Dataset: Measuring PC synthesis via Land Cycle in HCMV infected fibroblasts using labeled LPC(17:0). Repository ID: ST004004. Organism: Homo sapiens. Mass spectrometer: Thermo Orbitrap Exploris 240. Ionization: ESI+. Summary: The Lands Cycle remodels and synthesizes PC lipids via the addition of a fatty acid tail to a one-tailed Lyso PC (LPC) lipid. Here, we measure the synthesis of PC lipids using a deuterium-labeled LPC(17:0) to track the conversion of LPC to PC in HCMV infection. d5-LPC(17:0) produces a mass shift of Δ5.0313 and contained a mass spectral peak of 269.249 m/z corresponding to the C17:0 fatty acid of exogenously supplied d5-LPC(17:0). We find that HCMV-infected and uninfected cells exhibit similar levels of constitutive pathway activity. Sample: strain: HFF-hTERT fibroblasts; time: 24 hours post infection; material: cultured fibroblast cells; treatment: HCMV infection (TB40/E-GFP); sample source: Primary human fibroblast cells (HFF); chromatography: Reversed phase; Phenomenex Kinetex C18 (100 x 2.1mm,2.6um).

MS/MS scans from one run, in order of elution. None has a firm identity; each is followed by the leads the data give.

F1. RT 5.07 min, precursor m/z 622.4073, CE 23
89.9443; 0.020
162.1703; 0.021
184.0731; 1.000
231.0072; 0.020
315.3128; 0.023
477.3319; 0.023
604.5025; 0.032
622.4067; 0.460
Likely the lipid PC 23:1;O (C31H60NO9P, [M+H]+).
Peak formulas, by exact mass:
622.4067 = C31H61NO9P+ (precursor)
184.0731 = C5H15NO4P+

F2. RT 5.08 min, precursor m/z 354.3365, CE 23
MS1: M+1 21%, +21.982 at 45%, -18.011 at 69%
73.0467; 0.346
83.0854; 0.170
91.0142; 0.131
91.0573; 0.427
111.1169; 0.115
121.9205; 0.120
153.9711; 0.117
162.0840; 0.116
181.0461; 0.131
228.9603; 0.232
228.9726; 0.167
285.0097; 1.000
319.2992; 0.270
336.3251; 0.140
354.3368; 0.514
Reads as siloxane background ion.

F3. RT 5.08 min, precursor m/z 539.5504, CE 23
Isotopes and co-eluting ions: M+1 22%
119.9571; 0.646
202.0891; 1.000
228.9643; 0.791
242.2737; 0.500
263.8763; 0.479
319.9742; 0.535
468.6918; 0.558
Reads as inorganic or metal-containing ion.

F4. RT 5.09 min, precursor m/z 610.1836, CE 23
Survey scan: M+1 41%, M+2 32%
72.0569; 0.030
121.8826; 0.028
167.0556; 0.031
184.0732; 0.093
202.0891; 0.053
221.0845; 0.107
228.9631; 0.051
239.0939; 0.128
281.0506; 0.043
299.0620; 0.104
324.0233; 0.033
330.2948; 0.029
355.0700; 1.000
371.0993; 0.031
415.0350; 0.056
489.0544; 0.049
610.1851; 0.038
Reads as siloxane background ion.

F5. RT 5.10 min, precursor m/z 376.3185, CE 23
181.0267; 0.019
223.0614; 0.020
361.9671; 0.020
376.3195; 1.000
Ion formula C22H43NNaO2+; adduct and structure open. This ion alone may not settle the call. The spectrum may be mixed.

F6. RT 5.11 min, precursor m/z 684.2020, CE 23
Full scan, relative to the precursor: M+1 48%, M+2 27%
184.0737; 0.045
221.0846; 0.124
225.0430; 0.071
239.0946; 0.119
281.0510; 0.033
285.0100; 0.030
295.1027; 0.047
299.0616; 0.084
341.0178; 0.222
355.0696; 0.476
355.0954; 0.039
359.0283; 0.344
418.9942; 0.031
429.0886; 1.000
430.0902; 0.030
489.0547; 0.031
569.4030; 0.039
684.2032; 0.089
Reads as siloxane background ion.

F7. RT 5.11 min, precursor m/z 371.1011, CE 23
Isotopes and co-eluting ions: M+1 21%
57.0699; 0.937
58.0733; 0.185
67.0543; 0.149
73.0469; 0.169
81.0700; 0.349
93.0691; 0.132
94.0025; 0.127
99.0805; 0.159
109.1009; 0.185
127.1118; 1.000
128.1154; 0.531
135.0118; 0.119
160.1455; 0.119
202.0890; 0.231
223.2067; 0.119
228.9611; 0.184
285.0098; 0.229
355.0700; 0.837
Reads as siloxane background ion.

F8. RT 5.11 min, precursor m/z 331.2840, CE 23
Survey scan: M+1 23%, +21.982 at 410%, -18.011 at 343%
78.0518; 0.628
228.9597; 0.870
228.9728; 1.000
Ion formula C19H39O4+; adduct and structure open. This ion alone may not settle the call. Some main peaks are unassigned, so the spectrum may be mixed.

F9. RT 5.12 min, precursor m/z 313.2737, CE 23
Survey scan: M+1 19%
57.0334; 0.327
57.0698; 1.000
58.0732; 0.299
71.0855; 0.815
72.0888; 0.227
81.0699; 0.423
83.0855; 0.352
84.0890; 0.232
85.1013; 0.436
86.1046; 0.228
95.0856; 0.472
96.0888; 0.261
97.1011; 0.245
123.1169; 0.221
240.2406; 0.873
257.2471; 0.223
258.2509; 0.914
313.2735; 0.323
Ion formula C19H37O3+; adduct and structure open. Class: Glycerolipids.
Peak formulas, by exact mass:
313.2735 = C19H37O3+ (precursor)
257.2471 = C16H33O2+ loss of C3H4O
123.1169 = C9H15+
97.1011 = C7H13+
95.0856 = C7H11+
85.1013 = C6H13+
83.0855 = C6H11+
81.0699 = C6H9+
71.0855 = C5H11+
57.0698 = C4H9+
57.0334 = C3H5O+

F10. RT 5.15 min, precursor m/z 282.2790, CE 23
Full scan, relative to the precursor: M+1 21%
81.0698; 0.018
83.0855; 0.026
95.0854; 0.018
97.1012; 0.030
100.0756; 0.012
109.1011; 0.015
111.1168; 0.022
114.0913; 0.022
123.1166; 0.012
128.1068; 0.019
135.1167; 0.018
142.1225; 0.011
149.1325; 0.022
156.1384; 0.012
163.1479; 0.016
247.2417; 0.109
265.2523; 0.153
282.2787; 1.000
Tentatively the lipid FA 18:1 amide (C18H35NO, [M+H]+).
Peak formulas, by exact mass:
282.2787 = C18H36NO+ (precursor)
265.2523 = C18H33O+ loss of NH3
247.2417 = C18H31+ loss of H2O + NH3
156.1384 = C9H18NO+
149.1325 = C11H17+
142.1225 = C8H16NO+
135.1167 = C10H15+
128.1068 = C7H14NO+
123.1166 = C9H15+
114.0913 = C6H12NO+
111.1168 = C8H15+
109.1011 = C8H13+
100.0756 = C5H10NO+
97.1012 = C7H13+
95.0854 = C7H11+
83.0855 = C6H11+
81.0698 = C6H9+

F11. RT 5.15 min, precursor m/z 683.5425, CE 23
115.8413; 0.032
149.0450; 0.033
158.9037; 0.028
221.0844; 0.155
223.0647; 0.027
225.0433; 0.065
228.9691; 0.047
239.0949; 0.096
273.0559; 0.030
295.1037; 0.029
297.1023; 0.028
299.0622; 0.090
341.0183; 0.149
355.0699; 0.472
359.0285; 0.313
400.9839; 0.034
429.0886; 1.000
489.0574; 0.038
Reads as siloxane background ion. The spectrum may be mixed.

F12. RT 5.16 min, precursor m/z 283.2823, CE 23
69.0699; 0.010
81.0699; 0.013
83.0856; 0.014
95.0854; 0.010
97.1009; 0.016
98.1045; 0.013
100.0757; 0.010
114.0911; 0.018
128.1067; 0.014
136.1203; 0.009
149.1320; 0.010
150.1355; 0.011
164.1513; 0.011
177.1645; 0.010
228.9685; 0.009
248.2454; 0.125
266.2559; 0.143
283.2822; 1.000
Ion formula C18H36NO+; adduct and structure open. What was isolated is the M+1 isotope of that ion.

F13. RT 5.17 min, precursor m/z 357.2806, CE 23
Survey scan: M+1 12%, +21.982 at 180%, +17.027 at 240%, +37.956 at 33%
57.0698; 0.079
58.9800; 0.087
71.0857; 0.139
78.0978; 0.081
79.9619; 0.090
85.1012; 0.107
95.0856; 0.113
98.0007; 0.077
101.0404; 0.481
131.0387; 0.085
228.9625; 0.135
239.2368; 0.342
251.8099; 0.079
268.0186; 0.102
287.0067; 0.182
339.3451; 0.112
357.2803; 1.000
Formula: undetermined. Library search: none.

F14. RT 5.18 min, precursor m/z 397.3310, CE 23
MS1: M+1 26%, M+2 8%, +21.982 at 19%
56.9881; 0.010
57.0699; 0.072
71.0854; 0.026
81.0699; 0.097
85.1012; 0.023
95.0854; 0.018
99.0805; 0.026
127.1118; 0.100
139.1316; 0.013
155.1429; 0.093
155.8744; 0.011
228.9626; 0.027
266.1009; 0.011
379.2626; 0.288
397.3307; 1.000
Best ion formula, uncertain: C24H45O4+. A better scan would help confirm this.
Structure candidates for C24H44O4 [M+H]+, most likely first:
CCCCC(CC)C(=O)OCC1CCC(COC(=O)C(CC)CCCC)CC1: 16%
CCCCC(CC)C(=O)OC1C(C)(C)C(OC(=O)C(CC)CCCC)C1(C)C: 4%
bis(2-ethylhexyl) cyclohexane-1,2-dicarboxylate, CCCCC(CC)COC(=O)C1CCCCC1C(=O)OCC(CC)CCCC: 3%
something else: 77%
Peak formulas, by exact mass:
397.3307 = C24H45O4+ (precursor)
155.1429 = C10H19O+
127.1118 = C8H15O+
99.0805 = C6H11O+
95.0854 = C7H11+
85.1012 = C6H13+
81.0699 = C6H9+
71.0854 = C5H11+
57.0699 = C4H9+

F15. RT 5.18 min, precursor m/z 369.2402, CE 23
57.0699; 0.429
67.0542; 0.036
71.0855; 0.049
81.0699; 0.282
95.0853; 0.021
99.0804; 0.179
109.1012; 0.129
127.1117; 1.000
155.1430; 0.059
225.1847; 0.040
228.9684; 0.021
Best ion formula, uncertain: C19H38KO4+. This ion alone may not settle the call. The spectrum may be mixed.
Peak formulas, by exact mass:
155.1430 = C10H19O+
127.1117 = C8H15O+
109.1012 = C8H13+
99.0804 = C6H11O+
81.0699 = C6H9+
71.0855 = C5H11+
57.0699 = C4H9+
